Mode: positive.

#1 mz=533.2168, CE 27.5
137.060 (999) [C8H9O2+] / 323.128 (575) [C20H19O4+] / 291.101 (507) [C19H15O3+] / 161.060 (254) [C10H9O2+] / 231.081 (215) [C17H11O+] / 259.075 (152) [C18H11O2+] / 248.083 (141) [C17H12O2+•] / 107.050 (139) [C7H7O+] / 203.086 (138) [C16H11+] / 263.107 (118) [C18H15O2+] / 199.075 (114) [C13H11O2+] / 260.083 (92) / 276.078 (88) / 202.078 (86)
What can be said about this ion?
Ion formula probably C31H33O8+. Confidence 0.63.

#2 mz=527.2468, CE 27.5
527.246 (999) [precursor] / 289.053 (500) [C9H14NaO9+] / 287.037 (331) [C9H12NaO9+] / 483.257 (164) [C23H40NaO9+ (loss of CO2)] / 279.194 (121) [C15H28NaO3+] / 245.063 (56) [C8H14NaO7+] / 243.048 (46) [C8H12NaO7+] / 321.191 (33) [C15H29O7+] / 263.199 (32) / 441.246 (26) [C21H38NaO8+ (loss of C3H2O3)] / 261.181 (24) / 81.070 (19)
Identity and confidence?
Likely formula C24H40O11 ([M+Na]+, ion C24H40NaO11+). Confidence 0.88.

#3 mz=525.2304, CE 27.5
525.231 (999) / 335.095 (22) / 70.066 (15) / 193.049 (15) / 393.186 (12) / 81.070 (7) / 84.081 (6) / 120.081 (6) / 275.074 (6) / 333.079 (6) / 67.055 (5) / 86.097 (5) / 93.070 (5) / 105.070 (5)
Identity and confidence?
Fragments with one fitting formula: 120.081 C8H10N+, 105.070 C8H9+, 93.070 C7H9+, 81.070 C6H9+. Often a marker: 120.081 (phenylalanine immonium); isomers are possible.

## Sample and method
Study organism: Hemerocallis fulva
Mass spectrometer: Q Exactive
Dataset: Reference metabolome of Hemerocallis fulva, several tissues, redundant spectra removed
